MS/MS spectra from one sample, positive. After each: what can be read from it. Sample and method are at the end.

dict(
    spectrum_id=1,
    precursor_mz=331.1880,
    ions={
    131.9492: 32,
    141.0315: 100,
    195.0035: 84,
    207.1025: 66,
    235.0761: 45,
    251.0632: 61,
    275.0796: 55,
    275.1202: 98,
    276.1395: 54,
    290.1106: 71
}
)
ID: Ion formula probably C20H27O4+. A better scan would help confirm this. tR 376 s.

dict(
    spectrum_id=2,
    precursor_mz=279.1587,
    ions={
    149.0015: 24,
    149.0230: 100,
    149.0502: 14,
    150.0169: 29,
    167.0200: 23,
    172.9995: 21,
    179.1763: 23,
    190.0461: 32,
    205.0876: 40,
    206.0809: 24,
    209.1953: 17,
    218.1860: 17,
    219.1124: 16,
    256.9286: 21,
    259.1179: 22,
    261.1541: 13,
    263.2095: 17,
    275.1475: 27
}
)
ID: Fragments: 205.0876 C12H13O3+, 149.0230 C8H5O3+. Ion C16H23O4+, likely [M+H]+ of C16H22O4; structure open. Some main peaks are unassigned, so the spectrum may be mixed. tR 377 s.

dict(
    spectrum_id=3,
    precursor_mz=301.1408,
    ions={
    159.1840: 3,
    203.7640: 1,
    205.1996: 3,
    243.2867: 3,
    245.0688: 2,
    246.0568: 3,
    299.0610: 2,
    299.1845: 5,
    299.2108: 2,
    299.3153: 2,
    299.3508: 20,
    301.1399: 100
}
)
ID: Ion formula probably C16H22NaO4+. A better scan would help confirm this. tR 378 s.

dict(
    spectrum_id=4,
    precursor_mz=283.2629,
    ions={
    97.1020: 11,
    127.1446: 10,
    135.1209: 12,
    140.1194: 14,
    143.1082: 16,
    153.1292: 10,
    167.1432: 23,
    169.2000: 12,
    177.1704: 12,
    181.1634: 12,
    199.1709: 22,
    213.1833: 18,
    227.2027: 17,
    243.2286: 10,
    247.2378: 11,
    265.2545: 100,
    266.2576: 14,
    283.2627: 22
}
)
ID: Neutral losses: H2O to 265.2545, C4H8 to 227.2027. Main product ions: 265.2545 C18H33O+, 199.1709 C12H23O2+, 167.1432 C11H19O+. Ion C18H35O2+, likely [M+H]+ of C18H34O2; structure open. tR 385 s.

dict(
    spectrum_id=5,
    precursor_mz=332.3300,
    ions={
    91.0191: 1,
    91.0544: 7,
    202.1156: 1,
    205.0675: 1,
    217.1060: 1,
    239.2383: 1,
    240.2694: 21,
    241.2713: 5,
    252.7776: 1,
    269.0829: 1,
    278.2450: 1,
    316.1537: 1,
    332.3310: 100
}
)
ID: Likely Benzyl-dimethyl-tetradecylammonium, CCCCCCCCCCCCCC[N+](C)(C)Cc1ccccc1 or a close isomer (C23H42N, [M]+). Class: Benzene and substituted derivatives. A better scan would help confirm this. tR 392 s.
Chance of each structure for C23H42N [M]+: Benzyl-dimethyl-tetradecylammonium, CCCCCCCCCCCCCC[N+](C)(C)Cc1ccccc1, p=0.38; not listed, p=0.62

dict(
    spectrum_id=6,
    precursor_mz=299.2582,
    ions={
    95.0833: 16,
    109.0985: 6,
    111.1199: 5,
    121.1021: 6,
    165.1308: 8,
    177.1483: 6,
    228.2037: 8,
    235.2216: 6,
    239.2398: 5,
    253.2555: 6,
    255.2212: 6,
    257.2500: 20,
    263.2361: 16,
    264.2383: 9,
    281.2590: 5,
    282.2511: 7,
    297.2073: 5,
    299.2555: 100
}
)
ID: Neutral losses: 2 H2O to 263.2361, C2H2O to 257.2500, CH2O2 to 253.2555, C2H4O2 to 239.2398. Main product ions: 263.2361 C18H31O+, 257.2500 C16H33O2+, 177.1483 C9H21O3+, 121.1021 C9H13+. Ion formula probably C18H35O3+. tR 395 s.

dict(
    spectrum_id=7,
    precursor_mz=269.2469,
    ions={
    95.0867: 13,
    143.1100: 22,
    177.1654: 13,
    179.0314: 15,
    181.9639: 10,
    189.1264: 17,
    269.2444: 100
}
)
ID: Ion formula probably C17H33O2+. tR 395 s.

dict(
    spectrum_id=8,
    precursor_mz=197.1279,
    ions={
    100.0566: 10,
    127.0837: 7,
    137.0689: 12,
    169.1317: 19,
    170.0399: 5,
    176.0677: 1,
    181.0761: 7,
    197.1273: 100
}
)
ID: Neutral losses: CO to 169.1317. Ion C10H17N2O2+, likely [M+H]+ of C10H16N2O2; structure open. A better scan would help confirm this. tR 398 s.
Chance of each structure for C10H16N2O2 [M+H]+: 6-[(2S)-butan-2-yl]-4,7-diazaspiro[2.5]octane-5,8-dione, CCC(C)C1NC(=O)C2(CC2)NC1=O, p=0.07; 6-(2-methylpropyl)-4,7-diazaspiro[2.5]octane-5,8-dione, CC(C)CC1NC(=O)C2(CC2)NC1=O, p=0.03; not listed, p=0.90

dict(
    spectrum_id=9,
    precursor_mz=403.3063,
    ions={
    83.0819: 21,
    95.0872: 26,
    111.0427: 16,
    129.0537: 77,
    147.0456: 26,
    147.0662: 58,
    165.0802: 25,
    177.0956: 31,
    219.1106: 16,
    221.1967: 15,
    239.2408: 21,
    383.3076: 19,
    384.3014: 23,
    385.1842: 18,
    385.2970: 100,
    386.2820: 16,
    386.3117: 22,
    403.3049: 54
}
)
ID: Neutral losses: H2O to 385.2970. The ion is C22H43O6+. Class: Fatty Acyls. A better scan would help confirm this. tR 410 s.
Chance of each structure: Span 40, CCCCCCCCCCCCCCCC(=O)OCC(O)C1OCC(O)C1O as [M+H]+, p=0.13; 2,3,4,5,6-pentahydroxyhexyl hexadecanoate, CCCCCCCCCCCCCCCC(=O)OCC(O)C(O)C(O)C(O)CO as [M+H-H2O]+, p=0.03; not listed, p=0.84

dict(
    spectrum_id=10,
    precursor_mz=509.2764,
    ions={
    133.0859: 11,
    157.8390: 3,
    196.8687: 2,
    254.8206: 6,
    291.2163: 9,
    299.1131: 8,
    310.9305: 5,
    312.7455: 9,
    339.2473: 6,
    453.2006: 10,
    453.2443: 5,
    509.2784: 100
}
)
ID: Ion formula probably C29H43NaO4P+. This ion alone may not settle the call. tR 414 s.

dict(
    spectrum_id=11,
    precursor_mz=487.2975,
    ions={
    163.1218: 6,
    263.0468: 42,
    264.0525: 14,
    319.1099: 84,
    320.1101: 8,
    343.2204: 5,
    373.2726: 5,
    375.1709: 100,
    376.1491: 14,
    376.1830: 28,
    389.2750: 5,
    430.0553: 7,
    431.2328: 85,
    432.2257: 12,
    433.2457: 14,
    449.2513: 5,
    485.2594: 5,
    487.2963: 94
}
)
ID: Neutral losses: C4H8 to 431.2328. Main product ions: 431.2328 C25H36O4P+, 375.1709 C21H28O4P+. Ion C29H44O4P+, likely [M+H]+ of C29H43O4P; structure open. Class: Organic phosphoric acids and derivatives. tR 415 s.
Chance of each structure for C29H43O4P [M+H]+: CC(C)(C)c1cc2c(c(C(C)(C)C)c1)OP(=O)(O)Oc1c(cc(C(C)(C)C)cc1C(C)(C)C)C2, p=0.53; CC(C)(C)c1ccc2c(C(C)(C)C)c1Cc1c(C(C)(C)C)ccc(c1C(C)(C)C)OP(=O)(O)O2, p=0.04; COP1(=O)Oc2c(cc(C(C)(C)C)cc2C(C)(C)C)-c2cc(C(C)(C)C)cc(C(C)(C)C)c2O1, p=0.04; CC(C)(C)c1cc2c(c(C(C)(C)C)c1)Cc1c(cc(C(C)(C)C)cc1C(C)(C)C)OP(=O)(O)O2, p=0.04; not listed, p=0.35

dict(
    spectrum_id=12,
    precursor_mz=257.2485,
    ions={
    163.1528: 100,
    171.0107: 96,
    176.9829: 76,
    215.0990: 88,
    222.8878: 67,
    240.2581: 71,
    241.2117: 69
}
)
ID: Ion formula probably C16H33O2+. A better scan would help confirm this. tR 425 s.

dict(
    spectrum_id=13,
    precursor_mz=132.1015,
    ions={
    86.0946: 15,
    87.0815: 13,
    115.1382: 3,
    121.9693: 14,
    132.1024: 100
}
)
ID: Fragments: 87.0815 C5H11O+, 86.0946 C5H12N+. Ion C6H14NO2+, likely [M+H]+ of C6H13NO2; structure open. tR 429 s.
Chance of each structure for C6H13NO2 [M+H]+: 2-hydroxy-3,3-dimethylbutanamide, CC(C)(C)C(O)C(N)=O (in silico), p=0.10; 2-hydroxy-3-methylpentanamide, CCC(C)C(O)C(N)=O, p=0.05; Leucine, CC(C)CC(N)C(=O)O, p=0.04; not listed, p=0.81

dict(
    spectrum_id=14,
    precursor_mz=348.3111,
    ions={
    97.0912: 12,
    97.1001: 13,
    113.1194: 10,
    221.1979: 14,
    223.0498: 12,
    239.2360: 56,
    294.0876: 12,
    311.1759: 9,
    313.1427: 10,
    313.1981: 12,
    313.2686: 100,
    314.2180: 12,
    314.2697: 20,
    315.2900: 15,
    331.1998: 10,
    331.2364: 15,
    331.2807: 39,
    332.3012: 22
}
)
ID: The ion is C19H42NO4+. Some main peaks are unassigned, so the spectrum may be mixed. tR 433 s.

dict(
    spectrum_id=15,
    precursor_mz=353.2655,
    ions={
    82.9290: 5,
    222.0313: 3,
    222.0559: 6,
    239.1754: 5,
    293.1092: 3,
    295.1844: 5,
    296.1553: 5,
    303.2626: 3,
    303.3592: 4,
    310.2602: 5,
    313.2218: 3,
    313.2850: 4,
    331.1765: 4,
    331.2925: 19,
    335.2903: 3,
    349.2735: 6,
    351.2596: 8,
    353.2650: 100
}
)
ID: Ion formula probably C19H38NaO4+. This ion alone may not settle the call. tR 435 s.

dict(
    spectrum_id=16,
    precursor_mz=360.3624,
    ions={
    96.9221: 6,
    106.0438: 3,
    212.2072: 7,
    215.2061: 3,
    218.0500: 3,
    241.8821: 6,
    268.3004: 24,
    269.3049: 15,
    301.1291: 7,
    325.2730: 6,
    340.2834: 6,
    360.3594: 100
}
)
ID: Tentatively Cetalkonium, CCCCCCCCCCCCCCCC[N+](C)(C)Cc1ccccc1 or a related isomer (C25H46N, [M]+). tR 437 s.

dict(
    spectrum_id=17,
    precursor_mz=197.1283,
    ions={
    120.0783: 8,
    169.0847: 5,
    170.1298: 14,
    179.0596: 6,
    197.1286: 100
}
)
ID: Ion formula probably C10H17N2O2+. A better scan would help confirm this. tR 438 s.

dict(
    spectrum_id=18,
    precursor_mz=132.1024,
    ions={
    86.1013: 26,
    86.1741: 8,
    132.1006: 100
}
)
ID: The ion is C6H14NO2+. A better scan would help confirm this. tR 444 s.

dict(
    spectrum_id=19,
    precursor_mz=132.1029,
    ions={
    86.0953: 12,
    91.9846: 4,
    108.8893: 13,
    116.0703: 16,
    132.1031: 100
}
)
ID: Ion C6H14NO2+, likely [M+H]+ of C6H13NO2; structure open. tR 446 s.
Chance of each structure for C6H13NO2 [M+H]+: Leucine, CC(C)CC(N)C(=O)O, p=0.12; Isoleucine, CCC(C)C(N)C(=O)O, p=0.03; not listed, p=0.85

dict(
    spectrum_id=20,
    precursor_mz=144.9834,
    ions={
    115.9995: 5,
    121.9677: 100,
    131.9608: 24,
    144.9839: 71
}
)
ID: Ion formula probably C5H2N2NaS+. Some main peaks are unassigned, so the spectrum may be mixed. tR 448 s.

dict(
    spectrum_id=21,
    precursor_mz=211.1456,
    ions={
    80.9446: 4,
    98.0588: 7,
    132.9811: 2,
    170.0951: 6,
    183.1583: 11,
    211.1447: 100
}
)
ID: Ion formula probably C11H19N2O2+. A better scan would help confirm this. tR 455 s.

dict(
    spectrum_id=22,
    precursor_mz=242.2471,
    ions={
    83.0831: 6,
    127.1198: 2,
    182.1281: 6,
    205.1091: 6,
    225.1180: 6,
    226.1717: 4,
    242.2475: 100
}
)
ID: The ion is C15H32NO+. A better scan would help confirm this. tR 456 s.

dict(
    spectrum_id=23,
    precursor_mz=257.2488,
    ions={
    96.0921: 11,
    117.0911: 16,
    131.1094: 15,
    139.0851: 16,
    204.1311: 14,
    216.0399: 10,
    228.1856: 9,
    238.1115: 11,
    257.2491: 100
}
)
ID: Ion formula probably C16H33O2+. A better scan would help confirm this. tR 457 s.

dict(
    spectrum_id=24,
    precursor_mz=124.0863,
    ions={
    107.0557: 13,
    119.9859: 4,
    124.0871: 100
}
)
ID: Ion formula probably C6H10N3+. May be an in-source fragment. tR 458 s.

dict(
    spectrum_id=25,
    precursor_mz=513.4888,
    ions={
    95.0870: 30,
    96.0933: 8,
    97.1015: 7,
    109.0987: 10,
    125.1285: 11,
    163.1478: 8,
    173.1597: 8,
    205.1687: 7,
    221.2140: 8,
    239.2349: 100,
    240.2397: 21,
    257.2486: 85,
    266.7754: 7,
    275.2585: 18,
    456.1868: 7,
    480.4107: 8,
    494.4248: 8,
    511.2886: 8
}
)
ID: Ion formula probably C32H65O4+. A better scan would help confirm this. tR 459 s.

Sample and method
Source: Staphylococcus epidermidis
Mass spectrometer: maXis
Setting: healthy human skin isolate
Medium: Tryptic Soy Broth
Material: bacterial culture supernatant extract
Extract: methanol
Project: Staphylococcus healthy skin isolates
